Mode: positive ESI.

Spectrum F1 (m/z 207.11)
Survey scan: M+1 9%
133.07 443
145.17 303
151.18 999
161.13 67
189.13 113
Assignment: Ion formula C11H15N2O2+; adduct and structure open. This ion alone may not settle the call. RT = 14.1 min Collision energy 35.

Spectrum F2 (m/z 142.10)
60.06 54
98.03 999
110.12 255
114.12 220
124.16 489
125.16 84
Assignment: Best ion formula, uncertain: C6H12N3O+. This scan alone may not settle the call. RT = 14.0 min Collision energy 35.

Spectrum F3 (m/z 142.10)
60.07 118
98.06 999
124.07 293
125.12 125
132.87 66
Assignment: Best ion formula, uncertain: C6H12N3O+. This scan alone may not settle the call. RT = 13.9 min Collision energy 35.

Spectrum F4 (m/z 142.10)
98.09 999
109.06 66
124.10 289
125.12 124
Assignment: Best ion formula, uncertain: C6H12N3O+. This scan alone may not settle the call. RT = 13.9 min Collision energy 35.

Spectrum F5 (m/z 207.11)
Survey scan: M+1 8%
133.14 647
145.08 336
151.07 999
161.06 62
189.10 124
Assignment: Ion formula C11H15N2O2+; adduct and structure open. This ion alone may not settle the call. RT = 14.1 min Collision energy 35.

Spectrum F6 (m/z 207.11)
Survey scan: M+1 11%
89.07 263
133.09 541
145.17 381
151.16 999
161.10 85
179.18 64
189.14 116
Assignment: Ion formula C11H15N2O2+; adduct and structure open. This ion alone may not settle the call. RT = 14.2 min Collision energy 35.

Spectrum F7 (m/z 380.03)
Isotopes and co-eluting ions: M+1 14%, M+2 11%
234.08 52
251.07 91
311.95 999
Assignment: Likely inorganic or metal-containing ion. This scan alone may not settle the call. RT = 13.7 min Collision energy 35.

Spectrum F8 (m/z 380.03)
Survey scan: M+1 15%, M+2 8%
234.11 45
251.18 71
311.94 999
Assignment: Likely inorganic or metal-containing ion. This scan alone may not settle the call. RT = 13.7 min Collision energy 35.

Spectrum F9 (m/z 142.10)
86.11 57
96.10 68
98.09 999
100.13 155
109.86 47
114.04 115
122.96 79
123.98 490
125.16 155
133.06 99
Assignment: Best ion formula, uncertain: C6H12N3O+. This scan alone may not settle the call. RT = 14.0 min Collision energy 35.

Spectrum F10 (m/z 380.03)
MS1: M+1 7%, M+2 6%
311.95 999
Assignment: Likely inorganic or metal-containing ion. This scan alone may not settle the call. RT = 13.8 min Collision energy 35.

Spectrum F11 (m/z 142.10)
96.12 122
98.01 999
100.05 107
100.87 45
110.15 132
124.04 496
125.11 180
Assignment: Best ion formula, uncertain: C6H12N3O+. This scan alone may not settle the call. RT = 14.0 min Collision energy 35.

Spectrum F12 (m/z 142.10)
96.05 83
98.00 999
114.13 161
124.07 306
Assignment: Ion formula C6H12N3O+; adduct and structure open. This scan alone may not settle the call. RT = 13.7 min Collision energy 35.

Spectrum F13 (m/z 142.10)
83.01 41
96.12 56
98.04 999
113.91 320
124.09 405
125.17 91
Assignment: Best ion formula, uncertain: C6H12N3O+. This scan alone may not settle the call. RT = 14.1 min Collision energy 35.

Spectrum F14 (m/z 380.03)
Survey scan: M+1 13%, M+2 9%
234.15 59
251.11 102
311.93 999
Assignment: Likely inorganic or metal-containing ion. This scan alone may not settle the call. RT = 13.8 min Collision energy 35.

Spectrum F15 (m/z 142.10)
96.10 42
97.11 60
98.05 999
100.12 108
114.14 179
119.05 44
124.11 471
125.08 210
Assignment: Best ion formula, uncertain: C6H12N3O+. This scan alone may not settle the call. RT = 14.1 min Collision energy 35.
Possible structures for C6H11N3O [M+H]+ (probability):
Histidinol, NC(CO)Cc1c[nH]cn1 (0.16)
something else (0.84)

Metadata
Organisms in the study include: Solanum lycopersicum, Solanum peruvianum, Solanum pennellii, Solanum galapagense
Mass spectrometer: LTQ-FT (Thermo Fisher Scientific)
This injection: tissue: fruit; cultivar: LA3858; organism: Solanum peruvianum
Title: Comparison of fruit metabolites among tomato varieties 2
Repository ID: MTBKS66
